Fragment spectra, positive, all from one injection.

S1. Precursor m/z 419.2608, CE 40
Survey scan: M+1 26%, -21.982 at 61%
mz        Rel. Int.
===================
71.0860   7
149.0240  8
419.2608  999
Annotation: Best ion formula, uncertain: C19H40NaO8+. Another ion of the same compound would help confirm this. Observed at 321 s.

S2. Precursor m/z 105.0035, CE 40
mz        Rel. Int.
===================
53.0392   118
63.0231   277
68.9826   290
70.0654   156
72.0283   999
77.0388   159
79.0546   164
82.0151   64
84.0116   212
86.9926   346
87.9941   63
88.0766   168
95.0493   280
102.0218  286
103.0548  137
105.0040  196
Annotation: Neutral losses: H2O to 86.9926. Formula: undetermined. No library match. The spectrum may be mixed. Observed at 321 s.

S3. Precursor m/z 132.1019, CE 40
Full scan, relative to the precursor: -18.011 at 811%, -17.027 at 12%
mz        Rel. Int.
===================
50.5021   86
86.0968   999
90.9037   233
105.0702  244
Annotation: Neutral losses: CH2O2 to 86.0968. Likely formula C6H13NO2 ([M+H]+, ion C6H14NO2+). Confidence 0.83. Observed at 321 s.
Possible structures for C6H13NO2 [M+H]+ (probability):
Isoleucine, CCC(C)C(N)C(=O)O (27%)
Leucine, CC(C)CC(N)C(=O)O (7%)
other (66%)

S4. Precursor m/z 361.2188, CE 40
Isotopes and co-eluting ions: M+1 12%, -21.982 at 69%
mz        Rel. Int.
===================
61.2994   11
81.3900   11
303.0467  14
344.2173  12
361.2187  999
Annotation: Ion formula C16H34NaO7+; adduct and structure open. Another ion of the same compound would help confirm this. Observed at 324 s.

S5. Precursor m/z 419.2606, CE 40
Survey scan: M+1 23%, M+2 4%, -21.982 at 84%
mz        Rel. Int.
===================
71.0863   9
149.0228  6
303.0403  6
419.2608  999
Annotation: Best ion formula, uncertain: C19H40NaO8+. Another ion of the same compound would help confirm this. Observed at 324 s.

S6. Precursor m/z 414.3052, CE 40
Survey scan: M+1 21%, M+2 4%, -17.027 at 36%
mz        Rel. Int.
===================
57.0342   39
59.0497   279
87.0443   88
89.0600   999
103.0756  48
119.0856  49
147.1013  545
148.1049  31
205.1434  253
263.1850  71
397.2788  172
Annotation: Neutral losses: NH3 to 397.2788. Assigned ions: 147.1013 C7H15O3+, 89.0600 C4H9O2+, 59.0497 C3H7O+. Likely formula C19H40O8 ([M+NH4]+, ion C19H44NO8+). Confidence 0.74. Observed at 325 s.

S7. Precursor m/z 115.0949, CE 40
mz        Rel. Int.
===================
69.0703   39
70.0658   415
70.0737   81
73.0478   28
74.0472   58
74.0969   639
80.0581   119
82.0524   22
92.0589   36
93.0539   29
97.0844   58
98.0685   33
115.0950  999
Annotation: Neutral losses: H2O + NH3 to 80.0581, CH3NO to 70.0737. Formula: undetermined. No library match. Observed at 326 s.

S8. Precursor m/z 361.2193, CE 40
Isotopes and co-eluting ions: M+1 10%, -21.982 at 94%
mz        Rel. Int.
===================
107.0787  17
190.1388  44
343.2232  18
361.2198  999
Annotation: Ion formula C16H34NaO7+; adduct and structure open. Another ion of the same compound would help confirm this. Observed at 328 s.

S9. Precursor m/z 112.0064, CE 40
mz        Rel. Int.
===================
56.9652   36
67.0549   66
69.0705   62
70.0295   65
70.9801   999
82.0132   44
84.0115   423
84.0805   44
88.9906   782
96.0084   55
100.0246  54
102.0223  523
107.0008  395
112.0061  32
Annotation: Reads as calcium adduct ion (CaC3H6NO+). Confidence 0.65. Observed at 329 s.

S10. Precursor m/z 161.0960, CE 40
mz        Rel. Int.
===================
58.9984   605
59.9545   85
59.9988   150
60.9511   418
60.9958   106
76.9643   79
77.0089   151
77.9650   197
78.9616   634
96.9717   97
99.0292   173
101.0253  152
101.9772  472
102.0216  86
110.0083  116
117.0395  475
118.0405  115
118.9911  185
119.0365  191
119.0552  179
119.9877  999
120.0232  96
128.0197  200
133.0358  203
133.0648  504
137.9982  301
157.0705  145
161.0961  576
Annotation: Neutral losses: C2H4 to 133.0648. Best ion formula, uncertain: C11H13O+. Some main peaks are unassigned, so the spectrum may be mixed. The spectrum may be mixed. Observed at 330 s.

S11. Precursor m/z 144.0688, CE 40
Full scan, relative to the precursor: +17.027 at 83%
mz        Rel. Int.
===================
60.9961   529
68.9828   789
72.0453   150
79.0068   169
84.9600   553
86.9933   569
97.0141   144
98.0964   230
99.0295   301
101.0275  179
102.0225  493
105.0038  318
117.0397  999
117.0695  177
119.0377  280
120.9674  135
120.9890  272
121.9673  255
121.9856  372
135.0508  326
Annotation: Neutral losses: C3H6 to 102.0225. Formula: undetermined. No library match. Observed at 331 s.

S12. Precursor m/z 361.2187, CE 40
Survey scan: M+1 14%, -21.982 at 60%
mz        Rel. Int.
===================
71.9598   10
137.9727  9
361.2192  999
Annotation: Ion formula C16H34NaO7+; adduct and structure open. Another ion of the same compound would help confirm this. Observed at 332 s.

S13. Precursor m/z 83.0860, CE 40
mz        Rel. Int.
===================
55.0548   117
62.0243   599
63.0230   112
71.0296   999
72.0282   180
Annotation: Small ions: 55.0548 C4H7+. Formula: undetermined. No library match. The spectrum may be mixed. Observed at 333 s.

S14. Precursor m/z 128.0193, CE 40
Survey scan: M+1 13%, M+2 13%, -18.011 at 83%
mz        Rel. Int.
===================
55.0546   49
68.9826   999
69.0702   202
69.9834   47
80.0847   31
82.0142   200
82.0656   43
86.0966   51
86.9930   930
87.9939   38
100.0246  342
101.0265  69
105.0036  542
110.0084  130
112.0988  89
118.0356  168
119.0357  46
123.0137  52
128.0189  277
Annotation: Reads as magnesium adduct ion (MgC3H6NO3+). Confidence 0.82. Observed at 333 s.

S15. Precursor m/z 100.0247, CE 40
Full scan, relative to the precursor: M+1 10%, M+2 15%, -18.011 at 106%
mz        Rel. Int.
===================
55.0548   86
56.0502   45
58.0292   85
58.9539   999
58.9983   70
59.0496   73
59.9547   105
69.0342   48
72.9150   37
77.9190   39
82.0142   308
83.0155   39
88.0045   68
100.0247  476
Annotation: Neutral losses: H2O to 82.0142. Formula: undetermined. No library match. Observed at 334 s.

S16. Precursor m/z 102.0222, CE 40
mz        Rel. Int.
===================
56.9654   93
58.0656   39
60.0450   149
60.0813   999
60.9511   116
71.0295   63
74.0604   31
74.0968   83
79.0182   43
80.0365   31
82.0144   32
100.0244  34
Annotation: Formula: undetermined. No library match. The spectrum may be mixed. Observed at 334 s.

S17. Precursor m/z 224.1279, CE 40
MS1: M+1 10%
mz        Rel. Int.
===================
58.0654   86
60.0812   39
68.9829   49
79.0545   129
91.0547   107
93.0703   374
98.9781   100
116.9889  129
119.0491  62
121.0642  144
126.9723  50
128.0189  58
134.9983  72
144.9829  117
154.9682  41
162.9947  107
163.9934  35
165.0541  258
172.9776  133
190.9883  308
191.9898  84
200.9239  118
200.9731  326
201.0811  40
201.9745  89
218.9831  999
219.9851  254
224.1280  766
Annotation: Neutral losses: C3H9N to 165.0541. Fragments: 165.0541 C9H9O3+, 121.0642 C8H9O+, 93.0703 C7H9+. Best ion formula, uncertain: C12H18NO3+. Some main peaks are unassigned, so the spectrum may be mixed. Observed at 335 s.

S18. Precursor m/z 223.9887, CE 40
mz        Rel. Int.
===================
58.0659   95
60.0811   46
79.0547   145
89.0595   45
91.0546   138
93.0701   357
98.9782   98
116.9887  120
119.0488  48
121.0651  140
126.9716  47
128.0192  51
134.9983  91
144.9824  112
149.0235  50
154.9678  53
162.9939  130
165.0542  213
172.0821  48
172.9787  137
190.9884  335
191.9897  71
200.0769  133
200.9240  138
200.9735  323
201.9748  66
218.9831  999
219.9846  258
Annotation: Formula: undetermined. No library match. The spectrum may be mixed. Observed at 338 s.

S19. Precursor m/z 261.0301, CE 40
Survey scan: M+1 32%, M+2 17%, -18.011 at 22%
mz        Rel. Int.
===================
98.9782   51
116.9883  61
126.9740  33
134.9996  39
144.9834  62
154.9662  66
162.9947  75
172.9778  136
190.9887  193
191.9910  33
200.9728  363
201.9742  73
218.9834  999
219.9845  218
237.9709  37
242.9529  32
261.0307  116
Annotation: Reads as inorganic or metal-containing ion. Confidence 0.80. Observed at 340 s.

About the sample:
Source: Homo sapiens
Mass spectrometer: Thermo Q Exactive HF-X Orbitrap
Genotype: ESRP1 knockdown (shRNA)
Method: positive ion mode
Strain: SNU-668 Erastin-resistant
Material: gastric cancer cells
Run details: sample source: siESRP1_6; chromatography: Reversed phase; ACQUITY UPLC HSS T3 (100 x 2.1 mm, 1.8 µm)
Data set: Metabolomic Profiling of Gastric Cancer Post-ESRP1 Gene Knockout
